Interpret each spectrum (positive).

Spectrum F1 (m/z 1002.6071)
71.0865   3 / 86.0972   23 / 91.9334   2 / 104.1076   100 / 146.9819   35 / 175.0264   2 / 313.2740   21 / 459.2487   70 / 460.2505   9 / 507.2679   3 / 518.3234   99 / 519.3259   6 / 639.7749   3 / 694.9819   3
Low-mass fragments fit 104.1076 C5H14NO+, 86.0972 C5H12N+. Commonly read as 104.1076 (choline), 86.0972 (leucine or isoleucine immonium), though other structures fit. RT = 3.9 min

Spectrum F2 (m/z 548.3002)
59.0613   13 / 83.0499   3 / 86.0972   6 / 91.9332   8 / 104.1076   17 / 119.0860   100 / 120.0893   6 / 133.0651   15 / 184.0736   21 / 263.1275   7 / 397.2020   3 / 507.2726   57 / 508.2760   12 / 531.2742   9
Ranked ion formulas (unconfirmed): C23H40F2N7O6+ (93% of fragment height); C25H46N3O8S+ (93% of fragment height); C28H42N3O8+ (88% of fragment height). The first would be C23H39F2N7O6 as [M+H]+. Under C23H40F2N7O6+: main product ions: 531.2742 C23H37F2N6O6+, 507.2726 C21H37F2N6O6+, 104.1076 C5H14NO+, 86.0972 C5H12N+, 59.0613 C2H7N2+. RT = 3.9 min

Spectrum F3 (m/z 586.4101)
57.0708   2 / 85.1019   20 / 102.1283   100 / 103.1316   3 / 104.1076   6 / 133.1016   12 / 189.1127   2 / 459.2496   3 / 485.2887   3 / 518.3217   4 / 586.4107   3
Low-mass fragments fit 104.1076 C5H14NO+, 102.1283 C6H16N+, 85.1019 C6H13+. Ranked ion formulas (unconfirmed): C35H56NO6+ (83% of fragment height). RT = 3.9 min

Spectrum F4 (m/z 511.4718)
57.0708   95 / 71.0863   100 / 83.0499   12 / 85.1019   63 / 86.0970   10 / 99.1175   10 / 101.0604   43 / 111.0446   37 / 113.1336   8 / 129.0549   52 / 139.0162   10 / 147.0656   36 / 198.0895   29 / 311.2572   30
Low-mass fragments fit 113.1336 C8H17+, 99.1175 C7H15+, 86.0970 C5H12N+, 85.1019 C6H13+, 71.0863 C5H11+, 57.0708 C4H9+. RT = 3.9 min

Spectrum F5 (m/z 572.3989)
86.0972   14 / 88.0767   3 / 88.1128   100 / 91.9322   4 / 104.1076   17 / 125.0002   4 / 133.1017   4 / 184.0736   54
Low-mass fragments fit 104.1076 C5H14NO+, 88.1128 C5H14N+, 86.0972 C5H12N+. Commonly read as 104.1076 (choline), though other structures fit. RT = 3.9 min

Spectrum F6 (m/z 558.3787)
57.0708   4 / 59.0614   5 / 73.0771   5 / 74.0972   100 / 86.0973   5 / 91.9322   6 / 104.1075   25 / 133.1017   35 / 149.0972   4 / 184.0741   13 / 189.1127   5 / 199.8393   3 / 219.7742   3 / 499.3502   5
Low-mass fragments fit 133.1017 C10H13+, 104.1075 C5H14NO+, 74.0972 C4H12N+, 73.0771 C3H9N2+. Commonly read as 104.1075 (choline), though other structures fit. RT = 3.9 min

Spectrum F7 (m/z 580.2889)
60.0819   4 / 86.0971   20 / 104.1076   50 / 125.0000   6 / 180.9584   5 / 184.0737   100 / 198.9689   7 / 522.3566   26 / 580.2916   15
Low-mass fragments fit 104.1076 C5H14NO+, 86.0971 C5H12N+. Commonly read as 104.1076 (choline), though other structures fit. RT = 3.9 min

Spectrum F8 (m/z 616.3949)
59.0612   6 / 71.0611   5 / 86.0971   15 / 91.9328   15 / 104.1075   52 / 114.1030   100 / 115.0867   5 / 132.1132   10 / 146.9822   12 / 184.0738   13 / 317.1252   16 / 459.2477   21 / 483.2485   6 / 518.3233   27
Ion formula probably C30H60NNaO8P+. RT = 3.9 min

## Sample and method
Source: Homo sapiens
MS platform: Q-Exactive
Preparation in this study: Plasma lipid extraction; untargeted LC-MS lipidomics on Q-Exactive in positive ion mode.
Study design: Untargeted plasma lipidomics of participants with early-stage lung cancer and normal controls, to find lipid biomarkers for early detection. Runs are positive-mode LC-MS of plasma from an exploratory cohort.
Clinical group: early-stage lung cancer
Material: plasma
Method: positive mode LC-MS, Q-Exactive
Project: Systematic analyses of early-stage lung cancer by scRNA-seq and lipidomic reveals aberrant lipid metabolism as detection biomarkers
